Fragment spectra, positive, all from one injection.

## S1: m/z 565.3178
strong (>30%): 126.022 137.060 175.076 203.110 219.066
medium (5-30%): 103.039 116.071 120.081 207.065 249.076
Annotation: Low-mass fragments fit 137.060 C8H9O2+, 120.081 C8H10N+, 116.071 C5H10NO2+, 103.039 C4H7O3+. Possible markers: 120.081 (phenylalanine immonium). Elutes at 173 s.

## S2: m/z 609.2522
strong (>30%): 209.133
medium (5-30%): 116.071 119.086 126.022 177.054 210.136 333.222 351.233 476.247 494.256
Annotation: Likely formula C26H41NO10S2 ([M+NH4]+, ion C26H45N2O10S2+). Elutes at 174 s.
Assigned peaks: m/z 116.071 C5H10NO2+; m/z 119.086 C9H11+; m/z 126.022 C2H8NO3S+; m/z 177.054 C10H9O3+; m/z 333.222 C24H29O+

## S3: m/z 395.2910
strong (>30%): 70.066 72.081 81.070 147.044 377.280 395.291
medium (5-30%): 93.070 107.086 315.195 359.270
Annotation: Likely formula C22H38N2O4 ([M+H]+, ion C22H39N2O4+). Elutes at 174 s.
Assigned peaks: m/z 70.066 C4H8N+; m/z 72.081 C4H10N+; m/z 81.070 C6H9+; m/z 93.070 C7H9+; m/z 107.086 C8H11+; m/z 147.044 C9H7O2+; m/z 359.270 C22H35N2O2+ (loss of 2 H2O); m/z 377.280 C22H37N2O3+ (loss of H2O); m/z 395.291 C22H39N2O4+ precursor

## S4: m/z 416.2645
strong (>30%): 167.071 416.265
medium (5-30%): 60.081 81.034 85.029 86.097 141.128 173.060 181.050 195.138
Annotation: Tentative composition C21H38NO7+. A better scan would help confirm this. Elutes at 176 s.
Assigned peaks: m/z 60.081 C3H10N+; m/z 81.034 C5H5O+; m/z 85.029 C4H5O2+; m/z 86.097 C5H12N+; m/z 141.128 C9H17O+; m/z 167.071 C9H11O3+; m/z 173.060 C11H9O2+; m/z 181.050 C9H9O4+; m/z 195.138 C12H19O2+; m/z 416.265 C21H38NO7+ precursor

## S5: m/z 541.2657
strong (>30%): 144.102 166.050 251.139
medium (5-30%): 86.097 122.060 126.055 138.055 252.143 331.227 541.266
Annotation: Low-mass fragments fit 144.102 C7H14NO2+, 138.055 C7H8NO2+, 126.055 C6H8NO2+, 122.060 C7H8NO+, 86.097 C5H12N+. Possible markers: 86.097 (leucine or isoleucine immonium). Elutes at 177 s.

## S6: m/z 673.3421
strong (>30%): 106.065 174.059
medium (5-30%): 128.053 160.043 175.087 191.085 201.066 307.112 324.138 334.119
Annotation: Likely formula C32H50N4O10 ([M+Na]+, ion C32H50N4NaO10+). Another ion of the same compound would help confirm this. Elutes at 178 s.
Assigned peaks: m/z 106.065 C7H8N+; m/z 175.087 C10H11N2O+; m/z 191.085 C15H11+; m/z 201.066 C11H9N2O2+; m/z 334.119 C19H16N3O3+

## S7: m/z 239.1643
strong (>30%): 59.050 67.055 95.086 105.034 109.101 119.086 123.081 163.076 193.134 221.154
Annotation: Likely formula C14H22O3 ([M+H]+, ion C14H23O3+). Elutes at 179 s.
Assigned peaks: m/z 59.050 C3H7O+; m/z 67.055 C5H7+; m/z 95.086 C7H11+; m/z 105.034 C7H5O+; m/z 109.101 C8H13+; m/z 119.086 C9H11+; m/z 123.081 C8H11O+; m/z 221.154 C14H21O2+ (loss of H2O)

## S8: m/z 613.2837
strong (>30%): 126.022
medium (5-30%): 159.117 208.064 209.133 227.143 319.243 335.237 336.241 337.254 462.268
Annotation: Likely formula C26H45NO10S2 ([M+NH4]+, ion C26H49N2O10S2+). Class: Steroids and steroid derivatives. Elutes at 179 s.
Chance of each structure for C26H45NO10S2 [M+NH4]+: 14% CC(CCC(=O)NCCS(=O)(=O)O)C1CCC2C3C(OS(=O)(=O)O)C(O)C4CC(O)CCC4(C)C3CCC12C; 86% something else
Assigned peaks: m/z 126.022 C2H8NO3S+; m/z 159.117 C12H15+; m/z 208.064 C7H14NO4S+; m/z 227.143 C16H19O+; m/z 336.241 C19H32N2O3+•; m/z 337.254 C24H33O+

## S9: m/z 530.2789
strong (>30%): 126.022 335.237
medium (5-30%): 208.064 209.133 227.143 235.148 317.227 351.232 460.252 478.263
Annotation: Tentative composition C26H44NO8S+. Class: Steroids and steroid derivatives. Elutes at 180 s.
Assigned peaks: m/z 126.022 C2H8NO3S+; m/z 208.064 C7H14NO4S+; m/z 209.133 C16H17+; m/z 227.143 C16H19O+; m/z 235.148 C18H19+; m/z 317.227 C24H29+; m/z 335.237 C24H31O+; m/z 351.232 C24H31O2+

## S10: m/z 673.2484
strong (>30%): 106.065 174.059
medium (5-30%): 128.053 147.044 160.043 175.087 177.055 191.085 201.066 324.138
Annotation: [M+H]+ of C31H40N6O7S2; a weak lead is CC1(C)SC(CNC(=O)C(NC(=O)C(NC(=O)C(N)c2ccccc2)C2NC(C(=O)O)C(C)(C)S2)c2ccccc2)NC1C(=O)O or something close to it. Class: Carboxylic acids and derivatives. Elutes at 181 s.
Chance of each structure for C31H40N6O7S2 [M+H]+: 41% CC1(C)SC(CNC(=O)C(NC(=O)C(NC(=O)C(N)c2ccccc2)C2NC(C(=O)O)C(C)(C)S2)c2ccccc2)NC1C(=O)O; 59% something else
Assigned peaks: m/z 106.065 C7H8N+; m/z 128.053 C6H10NS+; m/z 160.043 C6H10NO2S+; m/z 174.059 C7H12NO2S+; m/z 175.087 C10H11N2O+

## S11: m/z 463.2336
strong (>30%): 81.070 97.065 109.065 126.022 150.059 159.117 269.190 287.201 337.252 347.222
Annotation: Neutral losses: C6H8O6 to 287.201. Low-mass fragments fit 159.117 C12H15+, 109.065 C7H9O+, 97.065 C6H9O+, 81.070 C6H9+. Elutes at 183 s.

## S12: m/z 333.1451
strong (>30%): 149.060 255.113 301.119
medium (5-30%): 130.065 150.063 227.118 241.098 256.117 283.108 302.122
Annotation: Likely formula C17H20N2O5 ([M+H]+, ion C17H21N2O5+). A better scan would help confirm this. Elutes at 183 s.
Assigned peaks: m/z 130.065 C9H8N+; m/z 149.060 C9H9O2+; m/z 227.118 C14H15N2O+; m/z 241.098 C14H13N2O2+ (loss of C3H8O3); m/z 255.113 C15H15N2O2+ (loss of C2H6O3); m/z 283.108 C16H15N2O3+ (loss of CH6O2); m/z 301.119 C16H17N2O4+ (loss of CH4O)

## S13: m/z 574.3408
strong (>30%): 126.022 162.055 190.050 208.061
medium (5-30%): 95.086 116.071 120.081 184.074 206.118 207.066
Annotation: Tentative composition C29H52NO8S+. A better scan would help confirm this. Elutes at 185 s.
Chance of each structure for C29H51NO8S [M+H]+: 7% CC(CCCC(C)C1CC(O)C2C3CC(O)C4(O)CC(O)CCC4(C)C3CCC12C)C(=O)NCCS(=O)(=O)O; 3% CC(CCC(O)C(C)C(=O)NCCS(=O)(=O)O)C1CCC2C3C(O)CC4CC(O)CCC4(C)C3CC(O)C12C; 90% something else
Assigned peaks: m/z 95.086 C7H11+; m/z 116.071 C5H10NO2+; m/z 120.081 C8H10N+; m/z 126.022 C2H8NO3S+; m/z 162.055 C9H8NO2+; m/z 184.074 C9H12O4+•; m/z 190.050 C10H8NO3+; m/z 206.118 C12H16NO2+; m/z 207.066 C11H11O4+; m/z 208.061 C10H10NO4+

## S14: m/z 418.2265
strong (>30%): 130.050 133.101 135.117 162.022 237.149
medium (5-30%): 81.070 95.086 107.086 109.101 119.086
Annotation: Likely formula C20H35NO6S ([M+H]+, ion C20H36NO6S+). Elutes at 187 s.
Chance of each structure for C20H35NO6S [M+H]+: 15% CC(=O)NC(CS(=O)CC=C(C)CCC=C(C)CCC(O)C(C)(C)O)C(=O)O (in silico); 85% something else
Assigned peaks: m/z 81.070 C6H9+; m/z 95.086 C7H11+; m/z 107.086 C8H11+; m/z 109.101 C8H13+; m/z 119.086 C9H11+; m/z 130.050 C5H8NO3+; m/z 133.101 C10H13+; m/z 135.117 C10H15+; m/z 162.022 C5H8NO3S+; m/z 237.149 C14H21O3+

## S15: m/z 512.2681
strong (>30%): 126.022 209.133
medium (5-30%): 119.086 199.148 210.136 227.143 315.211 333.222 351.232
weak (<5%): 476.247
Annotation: Likely formula C26H41NO7S ([M+H]+, ion C26H42NO7S+). Elutes at 189 s.
Chance of each structure for C26H41NO7S [M+H]+: 11% CC(CCC(=O)NCCS(=O)(=O)O)C1CCC2C3C(O)CC4=CC(=O)CCC4(C)C3CC(O)C12C (in silico); 89% something else
Assigned peaks: m/z 119.086 C9H11+; m/z 126.022 C2H8NO3S+; m/z 199.148 C15H19+; m/z 209.133 C16H17+; m/z 227.143 C16H19O+; m/z 315.211 C24H27+; m/z 333.222 C24H29O+; m/z 351.232 C24H31O2+; m/z 476.247 C26H38NO5S+ (loss of 2 H2O)

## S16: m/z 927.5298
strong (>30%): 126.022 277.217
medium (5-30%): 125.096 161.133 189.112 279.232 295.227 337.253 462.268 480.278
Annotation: Low-mass fragments fit 161.133 C12H17+, 125.096 C8H13O+. Elutes at 190 s.

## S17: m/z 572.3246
strong (>30%): 95.086 120.081 126.022 236.059 253.196 269.190 393.280 411.290
medium (5-30%): 107.086 154.087
Annotation: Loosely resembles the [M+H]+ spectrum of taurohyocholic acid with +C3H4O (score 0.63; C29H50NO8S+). Candidate ion formulas, none certain: C29H50NO8S+ 0.26. Low-mass fragments fit 154.087 C8H12NO2+, 120.081 C8H10N+, 107.086 C8H11+, 95.086 C7H11+. Possible markers: 120.081 (phenylalanine immonium). Elutes at 194 s.

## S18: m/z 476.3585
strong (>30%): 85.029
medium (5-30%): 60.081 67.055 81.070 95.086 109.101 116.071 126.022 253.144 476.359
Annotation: A weak lead: CAR 18:0;O3, C25H49NO7, [M+H]+. Elutes at 194 s.
Assigned peaks: m/z 60.081 C3H10N+; m/z 67.055 C5H7+; m/z 81.070 C6H9+; m/z 85.029 C4H5O2+; m/z 95.086 C7H11+; m/z 109.101 C8H13+; m/z 116.071 C5H10NO2+; m/z 253.144 C14H21O4+; m/z 476.359 C25H50NO7+ precursor

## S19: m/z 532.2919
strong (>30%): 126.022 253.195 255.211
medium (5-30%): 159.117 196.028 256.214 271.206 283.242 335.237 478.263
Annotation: Low-mass fragments fit 159.117 C12H15+. Elutes at 196 s.

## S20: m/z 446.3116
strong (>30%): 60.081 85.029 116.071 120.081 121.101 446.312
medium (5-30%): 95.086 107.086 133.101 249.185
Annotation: Tentative composition C23H44NO7+. Another ion of the same compound would help confirm this. Elutes at 197 s.
Assigned peaks: m/z 60.081 C3H10N+; m/z 85.029 C4H5O2+; m/z 95.086 C7H11+; m/z 107.086 C8H11+; m/z 116.071 C5H10NO2+; m/z 120.081 C8H10N+; m/z 121.101 C9H13+; m/z 133.101 C10H13+; m/z 446.312 C23H44NO7+ precursor

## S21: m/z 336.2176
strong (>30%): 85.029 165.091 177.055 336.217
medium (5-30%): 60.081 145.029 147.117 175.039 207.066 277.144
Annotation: Tentative composition C19H30NO4+. Elutes at 204 s.
Assigned peaks: m/z 60.081 C3H10N+; m/z 85.029 C4H5O2+; m/z 145.029 C9H5O2+; m/z 147.117 C11H15+; m/z 165.091 C10H13O2+; m/z 175.039 C10H7O3+; m/z 177.055 C10H9O3+; m/z 207.066 C11H11O4+; m/z 277.144 C16H21O4+ (loss of C3H9N); m/z 336.217 C19H30NO4+ precursor

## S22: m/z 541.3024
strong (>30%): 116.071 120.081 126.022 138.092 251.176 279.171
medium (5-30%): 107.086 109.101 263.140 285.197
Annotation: Tentative composition C29H41N4O6+. A better scan would help confirm this. Elutes at 204 s.
Assigned peaks: m/z 107.086 C8H11+; m/z 109.101 C8H13+; m/z 116.071 C5H10NO2+; m/z 120.081 C8H10N+; m/z 138.092 C8H12NO+; m/z 251.176 C14H23N2O2+; m/z 263.140 C14H19N2O3+; m/z 279.171 C15H23N2O3+; m/z 285.197 C18H25N2O+

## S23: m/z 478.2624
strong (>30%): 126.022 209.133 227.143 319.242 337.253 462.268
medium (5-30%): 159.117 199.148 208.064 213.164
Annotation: [M+H-2H2O]+ of C26H43NO7S; a weak lead is CC(CCC(=O)NCCS(=O)(=O)O)C1CCC2C3C(O)CC4CC(=O)CCC4(C)C3CC(O)C12C or something close to it. Elutes at 207 s.
Assigned peaks: m/z 126.022 C2H8NO3S+; m/z 159.117 C12H15+; m/z 199.148 C15H19+; m/z 208.064 C7H14NO4S+; m/z 209.133 C16H17+; m/z 213.164 C16H21+; m/z 227.143 C16H19O+; m/z 319.242 C24H31+; m/z 337.253 C24H33O+

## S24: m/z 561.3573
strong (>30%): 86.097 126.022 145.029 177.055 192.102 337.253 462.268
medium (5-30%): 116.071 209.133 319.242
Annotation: Tentative composition C28H53N2O7S+. The call may need more than this one scan. Elutes at 207 s.
Assigned peaks: m/z 86.097 C5H12N+; m/z 116.071 C5H10NO2+; m/z 126.022 C2H8NO3S+; m/z 145.029 C9H5O2+; m/z 177.055 C10H9O3+; m/z 192.102 C11H14NO2+; m/z 319.242 C16H35N2O2S+; m/z 337.253 C16H37N2O3S+; m/z 462.268 C26H40NO4S+ (loss of C2H13NO3)

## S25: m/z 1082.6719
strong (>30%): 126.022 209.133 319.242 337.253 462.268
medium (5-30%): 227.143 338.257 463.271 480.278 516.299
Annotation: Not annotated. Elutes at 208 s.

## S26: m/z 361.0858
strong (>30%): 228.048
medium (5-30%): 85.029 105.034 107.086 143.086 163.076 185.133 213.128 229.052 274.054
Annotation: Tentative composition C17H17N2O5S+. Elutes at 209 s.
Assigned peaks: m/z 85.029 C4H5O2+; m/z 105.034 C7H5O+; m/z 107.086 C8H11+; m/z 143.086 C11H11+; m/z 163.076 C10H11O2+; m/z 185.133 C14H17+; m/z 213.128 C15H17O+; m/z 228.048 C13H10NOS+; m/z 274.054 C14H12NO3S+ (loss of C3H5NO2)

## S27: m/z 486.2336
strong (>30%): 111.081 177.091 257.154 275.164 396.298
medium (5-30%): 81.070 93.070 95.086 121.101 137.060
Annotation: Tentative composition C23H36NO10+. Elutes at 209 s.
Assigned peaks: m/z 81.070 C6H9+; m/z 93.070 C7H9+; m/z 95.086 C7H11+; m/z 111.081 C7H11O+; m/z 121.101 C9H13+; m/z 137.060 C8H9O2+; m/z 177.091 C11H13O2+; m/z 257.154 C17H21O2+; m/z 275.164 C17H23O3+

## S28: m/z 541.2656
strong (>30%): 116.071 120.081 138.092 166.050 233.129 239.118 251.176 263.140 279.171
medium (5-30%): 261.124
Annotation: Low-mass fragments fit 138.092 C8H12NO+, 120.081 C8H10N+, 116.071 C5H10NO2+. Possible markers: 120.081 (phenylalanine immonium). Elutes at 214 s.

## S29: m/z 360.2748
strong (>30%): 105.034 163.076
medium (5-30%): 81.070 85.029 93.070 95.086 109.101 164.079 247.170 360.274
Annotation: Likely formula C19H34O5 ([M+NH4]+, ion C19H38NO5+). Elutes at 215 s.
Assigned peaks: m/z 81.070 C6H9+; m/z 85.029 C4H5O2+; m/z 93.070 C7H9+; m/z 95.086 C7H11+; m/z 105.034 C7H5O+; m/z 109.101 C8H13+; m/z 163.076 C10H11O2+; m/z 247.170 C16H23O2+; m/z 360.274 C19H38NO5+ precursor

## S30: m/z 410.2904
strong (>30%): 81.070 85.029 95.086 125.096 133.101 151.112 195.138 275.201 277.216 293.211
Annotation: Likely formula C23H36O5 ([M+NH4]+, ion C23H40NO5+). A better scan would help confirm this. Elutes at 216 s.
Chance of each structure for C23H36O5 [M+NH4]+: 29% 20,22-dihydrodigoxigenin, CC12CCC(O)CC1CCC1C2CC(O)C2(C)C(C3COC(=O)C3)CCC12O; 3% CC(CC(=O)O)C1CCC2C3C(O)CC4CC(=O)CCC4(C)C3CC(O)C12C; 68% something else
Assigned peaks: m/z 81.070 C6H9+; m/z 85.029 C4H5O2+; m/z 95.086 C7H11+; m/z 125.096 C8H13O+; m/z 133.101 C10H13+; m/z 151.112 C10H15O+; m/z 195.138 C12H19O2+; m/z 275.201 C18H27O2+; m/z 277.216 C18H29O2+; m/z 293.211 C18H29O3+

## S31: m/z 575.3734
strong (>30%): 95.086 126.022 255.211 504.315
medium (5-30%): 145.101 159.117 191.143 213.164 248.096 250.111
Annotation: [M+NH4]+ of C29H51NO7S; a weak lead is CC(CCCC(C)C1CCC2C3C(O)CC4CC(O)CCC4(C)C3CC(O)C12C)C(=O)NCCS(=O)(=O)O or something close to it. Elutes at 220 s.
Chance of each structure for C29H51NO7S [M+NH4]+: 25% CC(CCCC(C)C1CCC2C3C(O)CC4CC(O)CCC4(C)C3CC(O)C12C)C(=O)NCCS(=O)(=O)O; 75% something else
Assigned peaks: m/z 95.086 C7H11+; m/z 126.022 C2H8NO3S+; m/z 145.101 C11H13+; m/z 159.117 C12H15+; m/z 191.143 C13H19O+; m/z 213.164 C16H21+; m/z 248.096 C10H18NO4S+; m/z 250.111 C10H20NO4S+; m/z 255.211 C19H27+; m/z 504.315 C29H46NO4S+ (loss of H9NO3)

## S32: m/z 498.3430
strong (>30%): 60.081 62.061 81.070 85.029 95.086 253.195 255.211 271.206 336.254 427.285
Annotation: Tentative composition C27H48NO7+. Elutes at 220 s.
Assigned peaks: m/z 81.070 C6H9+; m/z 85.029 C4H5O2+; m/z 95.086 C7H11+; m/z 253.195 C19H25+; m/z 255.211 C19H27+; m/z 271.206 C19H27O+; m/z 336.254 C20H34NO3+; m/z 427.285 C27H39O4+ (loss of H9NO3)

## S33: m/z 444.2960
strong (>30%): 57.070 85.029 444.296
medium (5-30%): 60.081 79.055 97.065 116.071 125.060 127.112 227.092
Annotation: Likely formula C23H41NO7 ([M+H]+, ion C23H42NO7+). Class: Fatty Acyls. Elutes at 222 s.
Assigned peaks: m/z 57.070 C4H9+; m/z 60.081 C3H10N+; m/z 79.055 C6H7+; m/z 85.029 C4H5O2+; m/z 97.065 C6H9O+; m/z 116.071 C5H10NO2+; m/z 125.060 C7H9O2+; m/z 127.112 C8H15O+; m/z 227.092 C11H15O5+; m/z 444.296 C23H42NO7+ precursor

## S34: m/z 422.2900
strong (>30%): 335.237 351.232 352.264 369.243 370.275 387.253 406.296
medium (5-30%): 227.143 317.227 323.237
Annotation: Tentative composition C24H40NO5+. Elutes at 223 s.

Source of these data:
Organism or sample type: Mus musculus
Acquired on: Q Exactive
Study design: Pregnant mouse dams were given ampicillin or PBS either before delivery (antepartum) or after birth (postpartum). Fecal and serum samples from dams and infants were profiled by untargeted LC-MS/MS over time to see how maternal antibiotics change the metabolome.
Material: feces
Method: C18 positive mode DDA Q Exactive
Dataset: Maternal Infant Mouse Antibiotics
